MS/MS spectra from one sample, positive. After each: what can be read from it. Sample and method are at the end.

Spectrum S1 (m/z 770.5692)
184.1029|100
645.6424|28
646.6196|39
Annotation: Tentative composition C43H81NO8P+. Observed at 18.3 min.

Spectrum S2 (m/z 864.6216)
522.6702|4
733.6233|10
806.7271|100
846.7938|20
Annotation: Tentative composition C46H88NO13+. What was isolated is the M+2 isotope of that ion. Observed at 18.4 min.

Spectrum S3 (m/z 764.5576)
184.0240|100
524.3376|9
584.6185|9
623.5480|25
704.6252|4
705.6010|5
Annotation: Tentative composition C44H79NO7P+. This scan alone may not settle the call. Observed at 18.5 min.

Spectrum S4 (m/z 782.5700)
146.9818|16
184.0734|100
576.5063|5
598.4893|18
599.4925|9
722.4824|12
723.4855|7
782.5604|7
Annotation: Tentative composition C42H82NNaO8P+. Likely class: Glycerophospholipids. Observed at 19.1 min.
Peak assignments: 146.9818 = C2H5NaO4P+ | 782.5604 = C42H82NNaO8P+ (precursor)

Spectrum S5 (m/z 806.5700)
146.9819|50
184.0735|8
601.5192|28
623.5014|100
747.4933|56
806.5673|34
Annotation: Likely the lipid PC 36:3 (C44H82NO8P, [M+Na]+). Observed at 19.2 min.
Peak assignments: 146.9819 = C2H5NaO4P+ | 601.5192 = C39H69O4+ | 747.4933 = C41H73NaO8P+ (loss of C3H9N) | 806.5673 = C44H82NNaO8P+ (precursor)

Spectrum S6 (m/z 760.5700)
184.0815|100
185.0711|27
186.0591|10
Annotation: Tentative composition C45H78NO8+. Observed at 19.3 min.
Peak assignments: 184.0815 = C5H14NO6+

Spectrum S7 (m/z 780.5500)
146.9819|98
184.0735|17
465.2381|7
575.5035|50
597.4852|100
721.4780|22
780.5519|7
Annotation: Likely formula C42H80NO8P ([M+Na]+, ion C42H80NNaO8P+). Observed at 19.3 min.
Peak assignments: 146.9819 = C2H5NaO4P+ | 465.2381 = C23H39NaO6P+ | 575.5035 = C37H67O4+ | 721.4780 = C39H71NaO8P+ (loss of C3H9N) | 780.5519 = C42H80NNaO8P+ (precursor)

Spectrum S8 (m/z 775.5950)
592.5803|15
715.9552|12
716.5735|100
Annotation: Tentatively the lipid PC 34:2 (C42H80NO8P, [M+NH4]+). Observed at 19.5 min.

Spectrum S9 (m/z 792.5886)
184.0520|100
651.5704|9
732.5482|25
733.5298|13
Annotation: Likely the lipid PC 38:4 (C46H84NO8P, [M+H-H2O]+). Observed at 19.6 min.
Peak assignments: 651.5704 = C44H75O3+ | 732.5482 = C44H77O6P+•

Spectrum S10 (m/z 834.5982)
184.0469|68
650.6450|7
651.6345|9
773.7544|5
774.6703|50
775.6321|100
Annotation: Tentative composition C48H85NO8P+. This scan alone may not settle the call. Observed at 19.9 min.

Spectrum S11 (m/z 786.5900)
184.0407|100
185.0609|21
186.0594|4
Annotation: Tentative composition C44H83NO8P+. What was isolated is the M+2 isotope of that ion. Observed at 19.9 min.

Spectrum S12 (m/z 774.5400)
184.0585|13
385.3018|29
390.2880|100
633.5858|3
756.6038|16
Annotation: Tentative composition C45H77NO7P+. This scan alone may not settle the call. Observed at 19.9 min.

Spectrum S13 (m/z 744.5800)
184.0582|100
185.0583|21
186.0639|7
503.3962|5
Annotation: Tentative composition C42H81NO7P+. What was isolated is the M+2 isotope of that ion. Observed at 20.0 min.

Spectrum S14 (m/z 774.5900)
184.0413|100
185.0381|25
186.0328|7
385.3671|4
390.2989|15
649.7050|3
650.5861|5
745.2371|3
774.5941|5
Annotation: Tentative composition C46H80NO8+. This scan alone may not settle the call. Some main peaks are unassigned, so the spectrum may be mixed. Observed at 20.1 min.

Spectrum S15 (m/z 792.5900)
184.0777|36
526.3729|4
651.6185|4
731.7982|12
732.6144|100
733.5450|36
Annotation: Tentative composition C46H83NO7P+. This scan alone may not settle the call. Observed at 20.1 min.

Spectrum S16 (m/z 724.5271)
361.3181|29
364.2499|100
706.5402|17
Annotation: Tentative composition C41H75NO7P+. Observed at 20.3 min.

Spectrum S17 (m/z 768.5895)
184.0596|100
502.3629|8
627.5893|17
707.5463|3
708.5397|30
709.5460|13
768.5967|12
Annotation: Tentatively the lipid PC 36:2 (C44H84NO8P, [M+H-H2O]+). Observed at 20.3 min.
Peak assignments: 184.0596 = C8H10NO4+ | 768.5967 = C44H83NO7P+ (precursor)

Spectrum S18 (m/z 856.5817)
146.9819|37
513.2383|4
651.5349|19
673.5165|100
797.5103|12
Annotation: Tentatively the lipid PC 40:6 (C48H84NO8P, [M+Na]+). Observed at 20.3 min.
Peak assignments: 146.9819 = C2H5NaO4P+ | 513.2383 = C27H39NaO6P+ | 797.5103 = C45H75NaO8P+ (loss of C3H9N)

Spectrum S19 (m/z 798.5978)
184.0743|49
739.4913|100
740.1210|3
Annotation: Tentative composition C45H85NO8P+. This scan alone may not settle the call. Some main peaks are unassigned, so the spectrum may be mixed. Observed at 20.6 min.

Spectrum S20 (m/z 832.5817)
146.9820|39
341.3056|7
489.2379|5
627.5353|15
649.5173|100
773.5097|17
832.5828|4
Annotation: Tentatively the lipid PC 38:4 (C46H84NO8P, [M+Na]+). Observed at 20.7 min.
Peak assignments: 146.9820 = C2H5NaO4P+ | 341.3056 = C21H41O3+ | 489.2379 = C25H39NaO6P+ | 627.5353 = C41H71O4+ | 773.5097 = C43H75NaO8P+ (loss of C3H9N) | 832.5828 = C46H84NNaO8P+ (precursor)

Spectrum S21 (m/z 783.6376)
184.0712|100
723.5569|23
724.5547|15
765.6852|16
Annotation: Ion formula C45H88N2O6P+; adduct and structure open. This scan alone may not settle the call. Observed at 20.8 min.

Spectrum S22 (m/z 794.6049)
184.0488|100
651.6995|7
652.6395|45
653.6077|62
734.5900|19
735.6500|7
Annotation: Likely the lipid PC 38:3 (C46H86NO8P, [M+H-H2O]+). Observed at 20.8 min.
Peak assignments: 652.6395 = C45H82NO+

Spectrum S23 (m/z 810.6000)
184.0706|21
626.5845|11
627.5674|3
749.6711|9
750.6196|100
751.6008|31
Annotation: Ion formula C46H85NO8P+; adduct and structure open. Observed at 21.0 min.

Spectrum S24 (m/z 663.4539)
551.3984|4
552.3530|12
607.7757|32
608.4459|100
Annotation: Ion formula C42H64O4P+; adduct and structure open. This scan alone may not settle the call. Some main peaks are unassigned, so the spectrum may be mixed. Observed at 21.2 min.

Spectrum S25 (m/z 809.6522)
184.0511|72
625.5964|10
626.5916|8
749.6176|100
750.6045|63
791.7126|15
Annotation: Likely the lipid SM 42:4;O2 (C47H89N2O6P, [M+H]+). This scan alone may not settle the call. Observed at 21.2 min.
Peak assignments: 184.0511 = C12H8O2+• | 749.6176 = C46H86O5P+ (loss of CH4N2O) | 750.6045 = C44H83N2O5P+•

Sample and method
Instrument: LTQ Velos ETD
Sample: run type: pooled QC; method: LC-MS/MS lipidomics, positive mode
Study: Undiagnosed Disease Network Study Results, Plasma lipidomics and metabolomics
